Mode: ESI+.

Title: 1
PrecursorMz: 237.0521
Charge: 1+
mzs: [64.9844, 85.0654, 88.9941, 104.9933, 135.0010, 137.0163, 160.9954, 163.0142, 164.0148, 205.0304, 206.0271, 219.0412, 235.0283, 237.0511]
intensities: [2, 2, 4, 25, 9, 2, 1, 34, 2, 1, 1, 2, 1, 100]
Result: Ranked ion formulas (unconfirmed): C10H9N2O5+ 0.11. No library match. Eluted at 20 s.

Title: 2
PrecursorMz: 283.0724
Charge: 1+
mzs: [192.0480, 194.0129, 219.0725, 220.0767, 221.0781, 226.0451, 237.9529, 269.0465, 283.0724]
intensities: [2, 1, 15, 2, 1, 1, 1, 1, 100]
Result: Ranked ion formulas (unconfirmed): C12H15N2O4S+ 0.24. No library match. Eluted at 22 s.

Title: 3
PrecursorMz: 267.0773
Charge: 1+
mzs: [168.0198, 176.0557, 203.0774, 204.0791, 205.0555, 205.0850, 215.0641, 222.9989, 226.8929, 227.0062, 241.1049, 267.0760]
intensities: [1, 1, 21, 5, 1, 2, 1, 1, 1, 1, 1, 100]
annotation: [null, null, "C9H12N2NaO2+ (loss of CH4OS)", null, null, null, null, null, null, null, null, "C10H16N2NaO3S+ precursor"]
Result: Ion formula probably C10H16N2NaO3S+. Confidence 0.70. Eluted at 23 s.
Candidates for C10H16N2O3S [M+Na]+, with the chance of each: Cyclo(L-Pro-OMet), C[S+]([O-])CCC1NC(=O)C2CCCN2C1=O (0.41); none of these (0.59)

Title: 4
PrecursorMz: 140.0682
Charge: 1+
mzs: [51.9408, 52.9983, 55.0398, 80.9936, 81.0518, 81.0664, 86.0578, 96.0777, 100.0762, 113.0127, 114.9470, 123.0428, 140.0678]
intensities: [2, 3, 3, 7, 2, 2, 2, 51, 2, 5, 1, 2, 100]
annotation: [null, "CH2NaO+ (loss of C4H9NO)", null, "C2H2NaO2+ (loss of C3H9N)", null, null, null, "C4H11NNa+ (loss of CO2)", null, null, null, null, "C5H11NNaO2+ precursor"]
Result: Ion formula probably C5H11NNaO2+. Confidence 0.84. Eluted at 23 s.

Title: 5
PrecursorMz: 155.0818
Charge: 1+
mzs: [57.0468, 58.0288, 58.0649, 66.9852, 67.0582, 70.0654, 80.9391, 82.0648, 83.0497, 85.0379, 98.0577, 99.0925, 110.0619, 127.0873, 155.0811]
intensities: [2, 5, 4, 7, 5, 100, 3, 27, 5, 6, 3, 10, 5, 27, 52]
annotation: [null, "C2H4NO+ (loss of C5H7NO)", null, null, null, "C4H8N+ (loss of C3H3NO2)", null, "C5H8N+ (loss of C2H3NO2)", "C5H7O+ (loss of C2H4N2O)", "C3H5N2O+ (loss of C4H6O)", null, "C5H11N2+ (loss of C2O2)", null, "C6H11N2O+ (loss of CO)", "C7H11N2O2+ precursor"]
Result: [M+H]+ of C7H10N2O2; probably Cyclo-prolylglycine, O=C1NCC(=O)N2CCCC12 or a near isomer. Likely class: Carboxylic acids and derivatives. Confidence 0.90. Eluted at 24 s.
Candidates for C7H10N2O2 [M+H]+, with the chance of each: Cyclo-prolylglycine, O=C1NCC(=O)N2CCCC12 (0.90); none of these (0.10)

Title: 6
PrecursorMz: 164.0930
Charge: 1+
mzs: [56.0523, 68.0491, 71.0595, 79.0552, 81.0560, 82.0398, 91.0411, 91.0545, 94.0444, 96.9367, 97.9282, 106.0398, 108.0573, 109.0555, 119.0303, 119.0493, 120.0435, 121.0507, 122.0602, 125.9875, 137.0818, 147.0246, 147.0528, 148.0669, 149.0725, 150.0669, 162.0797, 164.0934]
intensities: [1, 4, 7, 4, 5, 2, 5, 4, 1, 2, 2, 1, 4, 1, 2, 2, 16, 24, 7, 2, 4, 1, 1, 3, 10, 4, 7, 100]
annotation: [null, "C4H6N+ (loss of C3H4N4)", "C3H7N2+ (loss of C4H3N3)", null, null, "C3H4N3+ (loss of C4H6N2)", null, null, null, null, null, "C5H4N3+ (loss of C2H6N2)", null, null, null, null, null, "C5H5N4+ (loss of C2H5N)", null, null, "C6H9N4+ (loss of HCN)", null, null, null, null, null, null, "C7H10N5+ precursor"]
Result: [M+H]+ of C7H9N5; best candidate, uncertain: 6-dimethylaminopurine, CN(C)c1ncnc2nc[nH]c12. Likely class: Imidazopyrimidines. Confidence 0.58. Eluted at 29 s.
Candidates for C7H9N5 [M+H]+, with the chance of each: 6-dimethylaminopurine, CN(C)c1ncnc2nc[nH]c12 (0.58); none of these (0.42)

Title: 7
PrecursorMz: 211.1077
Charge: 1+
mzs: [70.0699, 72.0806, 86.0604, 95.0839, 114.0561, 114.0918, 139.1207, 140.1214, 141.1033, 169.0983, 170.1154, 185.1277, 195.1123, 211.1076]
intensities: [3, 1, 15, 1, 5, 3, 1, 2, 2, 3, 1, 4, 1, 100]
annotation: [null, "C4H10N+ (loss of C6H5NO3)", "C4H8NO+ (loss of C6H7NO2)", "C7H11+ (loss of C3H4N2O3)", "C5H8NO2+ (loss of C5H7NO)", "C6H12NO+ (loss of C4H3NO2)", null, null, "C7H13N2O+ (loss of C3H2O2)", "C8H13N2O2+ (loss of C2H2O)", null, null, null, "C10H15N2O3+ precursor"]
Result: Likely formula C10H14N2O3 ([M+H]+, ion C10H15N2O3+). This scan alone may not settle the call. Confidence 0.74. Eluted at 32 s.
Candidates for C10H14N2O3 [M+H]+, with the chance of each: Cyclic-Pro-hyp, O=C1C2CC(O)CN2C(=O)C2CCCN12 (0.28); Pelopurin A, O=C1C2CCCN2C(=O)C2(O)CCCN12 (0.06); none of these (0.66)

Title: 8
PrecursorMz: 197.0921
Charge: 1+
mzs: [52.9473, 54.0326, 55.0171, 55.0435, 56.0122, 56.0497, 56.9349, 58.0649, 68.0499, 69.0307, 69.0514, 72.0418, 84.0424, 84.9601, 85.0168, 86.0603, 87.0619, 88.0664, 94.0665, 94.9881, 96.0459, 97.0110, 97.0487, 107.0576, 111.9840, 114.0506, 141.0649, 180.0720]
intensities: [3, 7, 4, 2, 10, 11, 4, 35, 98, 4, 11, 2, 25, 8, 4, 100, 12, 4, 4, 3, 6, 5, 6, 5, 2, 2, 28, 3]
annotation: [null, "C3H4N+ (loss of C6H9NO3)", "C3H3O+ (loss of C6H10N2O2)", null, "C2H2NO+ (loss of C7H11NO2)", "C3H6N+ (loss of C6H7NO3)", null, "C3H8N+ (loss of C6H5NO3)", "C4H6N+ (loss of C5H7NO3)", null, null, null, null, null, null, "C4H8NO+ (loss of C5H5NO2)", null, null, "C6H8N+ (loss of C3H5NO3)", null, null, null, null, null, null, null, "C6H9N2O2+ (loss of C3H4O)", null]
Result: Likely formula C9H12N2O3 ([M+H]+, ion C9H13N2O3+). Confidence 0.89. Eluted at 35 s.
Candidates for C9H12N2O3 [M+H]+, with the chance of each: C=CCN1C(=O)N2CCCC2(O)C1=O (0.04); C=CCN1C(=O)C2CC(O)CN2C1=O (in silico) (0.03); C=CC1NC(=O)C2CC(O)CN2C1=O (in silico) (0.03); O=C1C2CC(O)CN2C(=O)N1C1CC1 (in silico) (0.03); none of these (0.87)

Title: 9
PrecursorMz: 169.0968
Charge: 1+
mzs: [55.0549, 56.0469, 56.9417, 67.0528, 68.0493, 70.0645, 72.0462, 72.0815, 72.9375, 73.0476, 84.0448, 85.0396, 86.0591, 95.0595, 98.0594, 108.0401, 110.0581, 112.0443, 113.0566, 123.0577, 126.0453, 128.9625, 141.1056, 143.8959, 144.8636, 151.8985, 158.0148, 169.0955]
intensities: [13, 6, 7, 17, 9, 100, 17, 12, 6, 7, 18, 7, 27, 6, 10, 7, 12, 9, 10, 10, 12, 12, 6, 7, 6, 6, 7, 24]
annotation: ["C4H7+ (loss of C4H6N2O2)", null, null, "C5H7+ (loss of C3H6N2O2)", "C4H6N+ (loss of C4H7NO2)", "C4H8N+ (loss of C4H5NO2)", null, "C4H10N+ (loss of C4H3NO2)", null, null, "C4H6NO+ (loss of C4H7NO)", "C3H5N2O+ (loss of C5H8O)", "C4H8NO+ (loss of C4H5NO)", "C5H7N2+ (loss of C3H6O2)", "C5H8NO+ (loss of C3H5NO)", null, "C6H8NO+ (loss of C2H5NO)", null, null, null, null, null, null, null, null, null, null, "C8H13N2O2+ precursor"]
Result: Likely formula C8H12N2O2 ([M+H]+, ion C8H13N2O2+). Confidence 0.82. Eluted at 40 s.
Candidates for C8H12N2O2 [M+H]+, with the chance of each: Cyclo(-Ala-Pro), CC1N=C(O)C2CCCN2C1=O (0.10); none of these (0.90)

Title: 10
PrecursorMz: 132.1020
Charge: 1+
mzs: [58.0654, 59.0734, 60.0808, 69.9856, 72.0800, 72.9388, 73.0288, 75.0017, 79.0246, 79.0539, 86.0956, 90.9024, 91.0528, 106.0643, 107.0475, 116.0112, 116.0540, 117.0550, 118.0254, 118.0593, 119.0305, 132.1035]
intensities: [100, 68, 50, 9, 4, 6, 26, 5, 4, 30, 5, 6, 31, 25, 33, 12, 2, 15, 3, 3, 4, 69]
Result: Losses from the precursor: C3H9N to 73.0288. Fragments with one fitting formula: 73.0288 C3H5O2+, 60.0808 C3H10N+, 58.0654 C3H8N+. Ranked ion formulas (unconfirmed): C6H14NO2+ 0.45. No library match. Eluted at 41 s.

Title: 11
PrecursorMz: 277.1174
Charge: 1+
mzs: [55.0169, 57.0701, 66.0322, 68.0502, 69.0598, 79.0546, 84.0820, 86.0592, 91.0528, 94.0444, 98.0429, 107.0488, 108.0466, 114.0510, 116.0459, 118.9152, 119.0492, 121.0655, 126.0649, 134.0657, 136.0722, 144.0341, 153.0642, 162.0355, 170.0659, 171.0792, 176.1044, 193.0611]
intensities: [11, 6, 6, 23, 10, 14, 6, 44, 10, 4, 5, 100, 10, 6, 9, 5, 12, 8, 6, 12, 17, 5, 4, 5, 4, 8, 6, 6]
annotation: ["C3H3O+", "C4H9+", "C4H4N+", "C4H6N+", null, "C6H7+ (loss of C8H10N2O4)", "C5H10N+ (loss of C9H7NO4)", "C4H8NO+ (loss of C10H9NO3)", "C7H7+ (loss of C7H10N2O4)", null, null, "C7H7O+ (loss of C7H10N2O3)", null, null, null, null, "C8H7O+ (loss of C6H10N2O3)", "C8H9O+ (loss of C6H8N2O3)", null, null, null, null, null, null, null, "C12H11O+ (loss of C2H6N2O3)", null, "C9H9N2O3+ (loss of C5H8O)"]
Result: [M+H]+ of C14H16N2O4; a weak lead is cyclo(3-Hydroxy-Pro-Tyr), O=C1NC(Cc2ccc(O)cc2)C(=O)N2CC(O)CC12 or something close to it. Likely class: Carboxylic acids and derivatives. Confidence 0.70. Eluted at 46 s.
Candidates for C14H16N2O4 [M+H]+, with the chance of each: cyclo(3-Hydroxy-Pro-Tyr), O=C1NC(Cc2ccc(O)cc2)C(=O)N2CC(O)CC12 (0.70); none of these (0.30)

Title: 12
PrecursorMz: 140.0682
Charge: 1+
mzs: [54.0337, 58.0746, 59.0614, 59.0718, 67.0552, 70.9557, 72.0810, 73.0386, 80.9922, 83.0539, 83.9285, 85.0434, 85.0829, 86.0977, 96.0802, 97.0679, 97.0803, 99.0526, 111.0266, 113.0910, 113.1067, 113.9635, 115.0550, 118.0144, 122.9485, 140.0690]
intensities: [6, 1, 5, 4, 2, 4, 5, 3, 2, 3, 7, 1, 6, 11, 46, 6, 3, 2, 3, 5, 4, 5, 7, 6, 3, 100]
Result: Ion formula probably C5H11NNaO2+. This scan alone may not settle the call. Eluted at 53 s.

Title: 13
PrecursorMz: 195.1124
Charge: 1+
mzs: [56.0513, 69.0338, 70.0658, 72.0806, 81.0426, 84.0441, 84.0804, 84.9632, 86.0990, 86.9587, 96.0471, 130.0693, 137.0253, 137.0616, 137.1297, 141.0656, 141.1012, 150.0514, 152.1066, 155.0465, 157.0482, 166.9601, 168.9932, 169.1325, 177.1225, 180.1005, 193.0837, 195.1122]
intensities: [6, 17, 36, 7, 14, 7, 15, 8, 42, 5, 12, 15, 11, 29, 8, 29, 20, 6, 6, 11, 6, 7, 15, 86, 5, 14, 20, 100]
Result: Ion formula probably C10H15N2O2+. This scan alone may not settle the call. Much of the strong signal is not assigned to this ion. Eluted at 54 s.

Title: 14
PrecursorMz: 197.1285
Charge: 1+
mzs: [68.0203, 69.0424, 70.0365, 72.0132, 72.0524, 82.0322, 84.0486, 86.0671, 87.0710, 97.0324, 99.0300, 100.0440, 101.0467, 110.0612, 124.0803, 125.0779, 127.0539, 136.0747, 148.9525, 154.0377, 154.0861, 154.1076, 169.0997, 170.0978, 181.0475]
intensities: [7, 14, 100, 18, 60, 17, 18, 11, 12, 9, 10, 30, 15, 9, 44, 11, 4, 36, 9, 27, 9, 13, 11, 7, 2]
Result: Composition C10H17N2O2+; not identified further. This scan alone may not settle the call. Much of the strong signal is not assigned to this ion. Eluted at 61 s.

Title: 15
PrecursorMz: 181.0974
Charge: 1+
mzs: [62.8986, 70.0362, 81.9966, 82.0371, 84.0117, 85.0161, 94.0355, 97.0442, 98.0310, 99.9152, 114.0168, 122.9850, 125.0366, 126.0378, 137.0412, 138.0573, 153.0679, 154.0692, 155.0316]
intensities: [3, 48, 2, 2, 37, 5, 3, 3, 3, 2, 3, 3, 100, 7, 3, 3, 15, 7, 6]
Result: Ion formula probably C9H13N2O2+. Eluted at 62 s.

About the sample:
Organism: Antarctic bacteria
Mass spectrometer: Agilent QTOF
Treatment: untreated control
Medium: CGA
Data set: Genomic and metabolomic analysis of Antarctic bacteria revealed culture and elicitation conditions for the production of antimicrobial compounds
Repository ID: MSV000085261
